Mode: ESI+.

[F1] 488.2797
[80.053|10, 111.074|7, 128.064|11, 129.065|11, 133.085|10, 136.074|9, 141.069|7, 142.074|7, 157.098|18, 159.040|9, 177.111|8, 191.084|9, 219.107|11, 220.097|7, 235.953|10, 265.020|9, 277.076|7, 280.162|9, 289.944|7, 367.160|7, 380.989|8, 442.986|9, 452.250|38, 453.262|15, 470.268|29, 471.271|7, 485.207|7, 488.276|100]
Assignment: Mass differences fit H2O to 470.268. Fragments with one fitting formula: 141.069 C11H9+, 129.065 C5H9N2O2+. Eluted at 4.0 min.

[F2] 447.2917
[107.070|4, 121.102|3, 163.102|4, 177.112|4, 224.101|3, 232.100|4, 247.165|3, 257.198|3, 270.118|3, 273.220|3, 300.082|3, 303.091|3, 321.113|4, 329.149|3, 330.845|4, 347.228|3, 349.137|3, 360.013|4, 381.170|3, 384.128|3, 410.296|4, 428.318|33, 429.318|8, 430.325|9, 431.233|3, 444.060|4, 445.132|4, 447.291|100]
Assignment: Ion formula probably C21H44NaO8+. This ion alone may not settle the call. Eluted at 4.0 min.

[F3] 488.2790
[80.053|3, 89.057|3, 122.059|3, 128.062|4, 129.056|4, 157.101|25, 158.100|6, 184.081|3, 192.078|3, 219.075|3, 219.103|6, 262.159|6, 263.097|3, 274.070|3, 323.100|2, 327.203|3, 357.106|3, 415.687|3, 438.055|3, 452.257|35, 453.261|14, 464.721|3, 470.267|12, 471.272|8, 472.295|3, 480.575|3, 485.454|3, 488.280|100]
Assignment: Mass differences fit H2O to 470.267, 2 H2O to 452.257. Fragments with one fitting formula: 157.101 C12H13+. Eluted at 4.0 min.

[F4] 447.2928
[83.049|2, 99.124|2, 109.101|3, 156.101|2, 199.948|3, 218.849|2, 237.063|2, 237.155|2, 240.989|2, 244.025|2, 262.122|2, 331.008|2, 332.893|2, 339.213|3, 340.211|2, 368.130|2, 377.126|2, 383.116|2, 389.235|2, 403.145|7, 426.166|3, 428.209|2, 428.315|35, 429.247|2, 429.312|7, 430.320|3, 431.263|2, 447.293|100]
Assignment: Ion formula probably C21H44NaO8+. This ion alone may not settle the call. Eluted at 4.0 min.

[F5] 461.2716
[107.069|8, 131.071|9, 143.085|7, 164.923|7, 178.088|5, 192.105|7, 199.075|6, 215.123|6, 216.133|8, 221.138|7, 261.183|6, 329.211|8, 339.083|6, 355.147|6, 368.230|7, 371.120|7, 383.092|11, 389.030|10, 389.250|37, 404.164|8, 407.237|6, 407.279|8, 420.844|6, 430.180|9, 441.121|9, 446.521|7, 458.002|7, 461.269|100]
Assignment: Ion formula probably C21H42NaO9+. This ion alone may not settle the call. Eluted at 4.1 min.

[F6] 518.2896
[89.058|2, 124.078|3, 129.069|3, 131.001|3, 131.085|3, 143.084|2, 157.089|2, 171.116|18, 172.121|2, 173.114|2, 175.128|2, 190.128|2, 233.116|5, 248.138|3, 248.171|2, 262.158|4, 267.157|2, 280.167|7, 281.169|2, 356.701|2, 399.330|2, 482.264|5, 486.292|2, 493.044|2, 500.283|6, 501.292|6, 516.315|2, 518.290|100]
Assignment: Fragments with one fitting formula: 171.116 C13H15+, 143.084 C11H11+, 131.085 C10H11+, 129.069 C10H9+. Eluted at 4.3 min.

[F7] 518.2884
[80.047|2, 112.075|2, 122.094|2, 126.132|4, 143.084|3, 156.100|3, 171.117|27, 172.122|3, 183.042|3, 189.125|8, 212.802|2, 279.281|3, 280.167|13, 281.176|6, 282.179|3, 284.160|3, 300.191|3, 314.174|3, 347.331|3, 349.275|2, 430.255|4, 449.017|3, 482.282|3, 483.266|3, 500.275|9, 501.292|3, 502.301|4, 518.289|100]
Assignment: Tentative formulas, best first: C30H41NNaO5+ (score 0.18, explains 75%). Mass differences fit H2O to 500.275. Fragments with one fitting formula: 171.117 C13H15+. Eluted at 4.3 min.

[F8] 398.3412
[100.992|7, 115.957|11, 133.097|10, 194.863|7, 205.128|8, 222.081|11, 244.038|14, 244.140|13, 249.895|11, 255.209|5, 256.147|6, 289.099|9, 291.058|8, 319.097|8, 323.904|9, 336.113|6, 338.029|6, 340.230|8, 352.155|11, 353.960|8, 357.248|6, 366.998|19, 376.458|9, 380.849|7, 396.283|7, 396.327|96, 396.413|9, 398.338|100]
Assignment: Ion formula probably C27H44NO+. Eluted at 4.3 min.

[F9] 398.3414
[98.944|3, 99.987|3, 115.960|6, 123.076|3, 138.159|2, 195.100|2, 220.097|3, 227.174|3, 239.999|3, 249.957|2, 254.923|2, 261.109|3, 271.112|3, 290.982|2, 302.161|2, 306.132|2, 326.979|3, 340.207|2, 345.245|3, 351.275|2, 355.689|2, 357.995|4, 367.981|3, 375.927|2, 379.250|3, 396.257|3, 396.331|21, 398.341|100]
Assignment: Composition C27H44NO+; not identified further. This scan alone may not settle the call. Eluted at 4.3 min.

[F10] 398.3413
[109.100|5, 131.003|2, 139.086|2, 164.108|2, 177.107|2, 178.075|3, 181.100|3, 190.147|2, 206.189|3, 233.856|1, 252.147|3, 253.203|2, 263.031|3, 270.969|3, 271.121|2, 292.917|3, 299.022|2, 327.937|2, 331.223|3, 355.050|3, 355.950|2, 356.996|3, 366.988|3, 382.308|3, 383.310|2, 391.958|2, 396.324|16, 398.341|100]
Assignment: Ion formula probably C27H44NO+. Eluted at 4.3 min.

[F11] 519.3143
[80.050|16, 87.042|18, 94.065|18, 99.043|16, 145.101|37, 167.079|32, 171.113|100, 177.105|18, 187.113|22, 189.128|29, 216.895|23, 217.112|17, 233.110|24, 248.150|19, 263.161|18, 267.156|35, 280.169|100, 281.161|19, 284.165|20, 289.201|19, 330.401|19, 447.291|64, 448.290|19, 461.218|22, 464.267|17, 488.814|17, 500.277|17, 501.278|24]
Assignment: Ion formula probably C24H48NaO10+. The call may need more than this one scan. Eluted at 4.4 min.

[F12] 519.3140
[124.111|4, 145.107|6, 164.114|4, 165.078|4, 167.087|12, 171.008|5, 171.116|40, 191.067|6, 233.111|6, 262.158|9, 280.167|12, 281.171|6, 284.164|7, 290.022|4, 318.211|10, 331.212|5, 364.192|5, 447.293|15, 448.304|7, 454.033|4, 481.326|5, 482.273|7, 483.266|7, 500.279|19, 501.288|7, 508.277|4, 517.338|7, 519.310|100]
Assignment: Fragments with one fitting formula: 171.116 C13H15+, 124.111 C8H14N+. Eluted at 4.4 min.

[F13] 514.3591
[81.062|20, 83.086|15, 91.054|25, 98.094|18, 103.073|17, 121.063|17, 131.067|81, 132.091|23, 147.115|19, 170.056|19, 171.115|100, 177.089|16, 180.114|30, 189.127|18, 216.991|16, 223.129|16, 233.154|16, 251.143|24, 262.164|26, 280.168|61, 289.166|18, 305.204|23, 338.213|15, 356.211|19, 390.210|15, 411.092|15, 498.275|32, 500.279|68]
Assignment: Ion formula probably C24H52NO10+. This scan alone may not settle the call. Eluted at 4.4 min.

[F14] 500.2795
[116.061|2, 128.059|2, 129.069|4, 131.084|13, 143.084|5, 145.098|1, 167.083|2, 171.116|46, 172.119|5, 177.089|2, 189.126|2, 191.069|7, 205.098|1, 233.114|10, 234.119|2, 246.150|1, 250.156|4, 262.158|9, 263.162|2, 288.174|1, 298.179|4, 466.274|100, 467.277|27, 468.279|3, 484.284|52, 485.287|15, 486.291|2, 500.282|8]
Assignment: Ion formula probably C32H38NO4+. Eluted at 4.4 min.

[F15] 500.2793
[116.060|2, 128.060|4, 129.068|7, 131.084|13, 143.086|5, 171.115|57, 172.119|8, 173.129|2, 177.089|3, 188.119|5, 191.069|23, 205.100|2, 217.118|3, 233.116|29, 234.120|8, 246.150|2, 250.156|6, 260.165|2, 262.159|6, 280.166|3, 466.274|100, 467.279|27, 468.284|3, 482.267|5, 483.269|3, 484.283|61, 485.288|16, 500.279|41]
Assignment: Ion formula probably C32H38NO4+. Eluted at 4.4 min.

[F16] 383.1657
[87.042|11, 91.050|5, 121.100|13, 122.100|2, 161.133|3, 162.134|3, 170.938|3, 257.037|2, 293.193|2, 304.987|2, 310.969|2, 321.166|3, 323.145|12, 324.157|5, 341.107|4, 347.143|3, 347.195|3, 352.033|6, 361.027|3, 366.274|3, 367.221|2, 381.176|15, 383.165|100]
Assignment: Ion formula probably C17H28NaO8+. This scan alone may not settle the call. Eluted at 4.6 min.

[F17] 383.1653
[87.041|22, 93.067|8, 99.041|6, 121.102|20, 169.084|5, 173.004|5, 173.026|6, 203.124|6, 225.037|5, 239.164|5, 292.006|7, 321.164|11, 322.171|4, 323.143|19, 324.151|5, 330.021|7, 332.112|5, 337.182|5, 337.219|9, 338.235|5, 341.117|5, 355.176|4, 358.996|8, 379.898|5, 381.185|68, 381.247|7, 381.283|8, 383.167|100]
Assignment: Ion formula probably C17H28NaO8+. This scan alone may not settle the call. Eluted at 4.6 min.

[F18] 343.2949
[149.093|6 [C5H13N2O3+], 163.072|4, 183.175|9 [C12H23O+], 189.047|9, 222.090|6, 226.220|15, 233.071|5, 240.087|6, 240.230|100 [C15H30NO+], 241.169|8, 241.217|6 [C15H29O2+], 241.239|9, 242.237|5, 242.948|6, 277.869|8, 279.232|4 [C18H31O2+], 280.997|6, 294.929|4, 296.907|4, 309.357|7, 323.227|5, 327.205|6, 341.127|11, 341.186|4, 341.296|4, 343.292|13 [precursor]]
Assignment: Ion formula probably C19H39N2O3+. (p = 0.90). Eluted at 4.6 min.

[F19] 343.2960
[127.052|2, 130.082|2, 163.155|3, 165.074|2, 189.069|2, 191.016|3, 195.107|2, 209.996|2, 223.080|3, 225.107|2, 239.796|2, 240.231|100 [C15H30NO+], 241.036|2, 241.236|17, 242.233|2, 245.167|3, 259.943|2, 281.218|2, 282.007|4, 301.161|2, 306.722|2, 318.672|2, 327.196|2, 327.251|2, 341.170|3, 341.218|5, 341.246|2, 343.298|19 [precursor]]
Assignment: Ion formula probably C19H39N2O3+. Class: Carboxylic acids and derivatives. This scan alone may not settle the call. (p = 0.90). Eluted at 4.6 min.

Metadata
Organism or sample type: Homo sapiens
MS platform: maXis
Preparation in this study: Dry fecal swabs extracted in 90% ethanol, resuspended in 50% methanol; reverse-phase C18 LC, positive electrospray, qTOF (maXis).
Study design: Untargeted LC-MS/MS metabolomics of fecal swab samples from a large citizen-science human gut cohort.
Clinical group: unhealthy (not otherwise specified)
Extract: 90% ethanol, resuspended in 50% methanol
Material: feces
Study: AmericanGut3K dataset
Tags: Fecal
